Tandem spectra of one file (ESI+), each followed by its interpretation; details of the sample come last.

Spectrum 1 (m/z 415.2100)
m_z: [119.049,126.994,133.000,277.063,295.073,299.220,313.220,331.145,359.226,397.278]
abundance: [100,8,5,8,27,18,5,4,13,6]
Ion formula probably C24H31O6+. Elutes at 1590 s.
Candidates for C24H30O6 [M+H]+, with the chance of each: Cc1cccc(C(=O)OOC(C)(C)CCC(C)(C)OOC(=O)c2cccc(C)c2)c1 10%; none of these 90%
Annotated peaks: 119.049 C8H7O+

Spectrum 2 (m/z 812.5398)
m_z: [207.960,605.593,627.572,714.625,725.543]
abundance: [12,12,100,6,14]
Ion formula probably C44H79NO10P+. A better scan would help confirm this. Elutes at 713 s.

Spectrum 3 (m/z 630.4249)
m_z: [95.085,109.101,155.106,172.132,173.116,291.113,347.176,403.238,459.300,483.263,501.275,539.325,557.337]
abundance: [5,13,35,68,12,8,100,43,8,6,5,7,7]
Ion formula probably C37H61NO5P+. Elutes at 1399 s.
Annotated peaks: 557.337 C33H50O5P+ (C4H11N lost); 501.275 C29H42O5P+ (C8H19N lost); 459.300 C28H44O3P+ (C9H17NO2 lost); 403.238 C24H36O3P+; 347.176 C20H28O3P+; 291.113 C16H20O3P+; 172.132 C9H18NO2+; 155.106 C9H15O2+; 109.101 C8H13+; 95.085 C7H11+

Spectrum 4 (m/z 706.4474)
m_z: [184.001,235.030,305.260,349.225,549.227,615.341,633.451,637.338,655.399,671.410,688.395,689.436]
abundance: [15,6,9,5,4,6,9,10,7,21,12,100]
Ion formula probably C39H64NO10+. Much of the strong signal is not assigned to this ion. Elutes at 1036 s.

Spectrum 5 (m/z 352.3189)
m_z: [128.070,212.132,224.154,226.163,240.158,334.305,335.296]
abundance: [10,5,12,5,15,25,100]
Ion formula probably C22H42NO2+. Elutes at 1080 s.

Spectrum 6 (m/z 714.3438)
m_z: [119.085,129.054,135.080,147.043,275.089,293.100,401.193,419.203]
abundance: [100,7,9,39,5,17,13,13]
Ranked ion formulas (unconfirmed): C38H52NO12+ 0.32; C36H53NNaO12+ 0.10. Low-mass fragments fit 135.080 C9H11O+, 129.054 C6H9O3+, 119.085 C9H11+. Elutes at 516 s.

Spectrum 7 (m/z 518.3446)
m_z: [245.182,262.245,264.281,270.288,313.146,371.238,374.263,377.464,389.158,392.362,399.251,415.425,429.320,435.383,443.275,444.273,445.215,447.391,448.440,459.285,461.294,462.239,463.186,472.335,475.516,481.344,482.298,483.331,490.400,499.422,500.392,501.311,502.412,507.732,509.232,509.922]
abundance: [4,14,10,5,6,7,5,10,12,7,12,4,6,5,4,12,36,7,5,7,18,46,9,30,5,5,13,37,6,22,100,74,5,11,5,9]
Ion formula probably C30H48NO6+. Elutes at 1327 s.

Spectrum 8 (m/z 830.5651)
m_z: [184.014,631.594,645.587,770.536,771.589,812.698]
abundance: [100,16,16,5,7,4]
Ion formula probably C48H81NO8P+. Elutes at 2081 s.
Annotated peaks: 184.014 C7H7NO3P+

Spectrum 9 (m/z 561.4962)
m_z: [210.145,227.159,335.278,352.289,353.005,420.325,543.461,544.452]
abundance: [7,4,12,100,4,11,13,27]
Ion formula probably C35H65N2O3+. A better scan would help confirm this. Much of the strong signal is not assigned to this ion. Elutes at 1229 s.

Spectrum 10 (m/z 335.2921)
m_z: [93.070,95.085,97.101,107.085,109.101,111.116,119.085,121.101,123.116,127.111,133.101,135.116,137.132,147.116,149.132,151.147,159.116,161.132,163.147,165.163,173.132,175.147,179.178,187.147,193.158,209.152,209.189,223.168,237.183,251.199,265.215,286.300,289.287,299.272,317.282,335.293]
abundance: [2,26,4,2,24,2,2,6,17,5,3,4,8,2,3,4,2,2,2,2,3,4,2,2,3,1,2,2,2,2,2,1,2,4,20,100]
C22H39O2+; most likely C22H38O2 as [M+H]+. No structure assigned. Elutes at 1195 s.
Annotated peaks: 335.293 C22H39O2+ precursor; 317.282 C22H37O+ (H2O lost); 299.272 C22H35+ (2 H2O lost); 289.287 C21H37+ (CH2O2 lost); 265.215 C17H29O2+ (C5H10 lost); 251.199 C16H27O2+ (C6H12 lost); 237.183 C15H25O2+ (C7H14 lost); 223.168 C14H23O2+ (C8H16 lost); 209.189 C14H25O+ (C8H14O lost); 209.152 C13H21O2+ (C9H18 lost); 193.158 C13H21O+ (C9H18O lost); 179.178 C13H23+ (C9H16O2 lost); 175.147 C13H19+ (C9H20O2 lost); 173.132 C13H17+ (C9H22O2 lost); 165.163 C12H21+ (C10H18O2 lost); 163.147 C12H19+ (C10H20O2 lost); 161.132 C12H17+ (C10H22O2 lost); 159.116 C12H15+ (C10H24O2 lost); 151.147 C11H19+ (C11H20O2 lost); 149.132 C11H17+ (C11H22O2 lost); 147.116 C11H15+ (C11H24O2 lost); 137.132 C10H17+ (C12H22O2 lost); 135.116 C10H15+; 133.101 C10H13+; 127.111 C8H15O+; 123.116 C9H15+; 121.101 C9H13+; 119.085 C9H11+; 111.116 C8H15+; 109.101 C8H13+; 107.085 C8H11+; 97.101 C7H13+; 95.085 C7H11+; 93.070 C7H9+

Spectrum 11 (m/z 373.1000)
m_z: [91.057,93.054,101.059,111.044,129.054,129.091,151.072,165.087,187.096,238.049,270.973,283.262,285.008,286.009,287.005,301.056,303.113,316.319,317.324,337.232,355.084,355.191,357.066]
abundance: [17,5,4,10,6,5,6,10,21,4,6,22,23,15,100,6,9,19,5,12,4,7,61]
Low-mass fragments fit 129.091 C7H13O2+, 129.054 C6H9O3+, 111.044 C6H7O2+, 93.054 C3H9O3+. Elutes at 471 s.

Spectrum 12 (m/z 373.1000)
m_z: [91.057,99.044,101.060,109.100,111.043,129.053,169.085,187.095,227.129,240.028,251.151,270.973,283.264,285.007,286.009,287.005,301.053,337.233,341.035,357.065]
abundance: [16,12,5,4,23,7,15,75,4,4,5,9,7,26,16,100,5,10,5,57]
Low-mass fragments fit 111.043 C6H7O2+, 101.060 C5H9O2+, 99.044 C5H7O2+. Elutes at 410 s.

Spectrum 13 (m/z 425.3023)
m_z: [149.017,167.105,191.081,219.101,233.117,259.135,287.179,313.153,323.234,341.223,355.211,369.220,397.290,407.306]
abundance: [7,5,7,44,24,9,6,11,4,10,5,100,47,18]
Composition C28H41O3+; not identified further. A better scan would help confirm this. Much of the strong signal is not assigned to this ion. Elutes at 1587 s.

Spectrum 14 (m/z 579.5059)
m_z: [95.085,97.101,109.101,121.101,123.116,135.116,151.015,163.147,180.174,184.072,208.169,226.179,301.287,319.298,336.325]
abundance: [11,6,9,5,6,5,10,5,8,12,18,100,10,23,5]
Ranked ion formulas (unconfirmed): C35H67N2O4+ 0.70. Under C35H67N2O4+: fragment formulas: 336.325 C22H42NO+, 319.298 C22H39O+, 301.287 C22H37+, 226.179 C13H24NO2+, 208.169 C13H22NO+, 180.174 C12H22N+, 163.147 C12H19+, 135.116 C10H15+, 123.116 C9H15+, 121.101 C9H13+, 109.101 C8H13+, 97.101 C7H13+, 95.085 C7H11+. Elutes at 1151 s.

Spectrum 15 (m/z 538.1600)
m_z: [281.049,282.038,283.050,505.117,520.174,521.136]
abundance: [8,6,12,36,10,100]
Ranked ion formulas (unconfirmed): C27H28N3O7S+ 0.09. Elutes at 221 s.

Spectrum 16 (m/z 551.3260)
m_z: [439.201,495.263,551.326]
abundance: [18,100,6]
C34H48O4P+; most likely C34H47O4P as [M+H]+. No structure assigned. Elutes at 1855 s.
Candidates for C34H47O4P [M+H]+, with the chance of each: bis(2,4-ditert-butylphenyl) phenyl phosphate, CC(C)(C)c1ccc(OP(=O)(Oc2ccccc2)Oc2ccc(C(C)(C)C)cc2C(C)(C)C)c(C(C)(C)C)c1 14%; CC(C)(C)c1ccc(OP(=O)(Oc2ccc(C(C)(C)C)cc2)Oc2ccc(C(C)(C)C)cc2C(C)(C)C)cc1 (in silico) 3%; none of these 83%
Annotated peaks: 551.326 C34H48O4P+ precursor; 495.263 C30H40O4P+ (C4H8 lost); 439.201 C26H32O4P+ (C8H16 lost)

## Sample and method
Species: Homo sapiens
Mass spectrometer: LTQ Orbitrap Velos
Preparation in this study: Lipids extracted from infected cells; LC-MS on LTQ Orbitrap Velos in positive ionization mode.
Treatment: icSARS-CoV infection
Strain: 2B4
Method: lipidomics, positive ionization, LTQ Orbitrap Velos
Dose: MOI 5
Time: 12 h post-infection
Material: cells
Data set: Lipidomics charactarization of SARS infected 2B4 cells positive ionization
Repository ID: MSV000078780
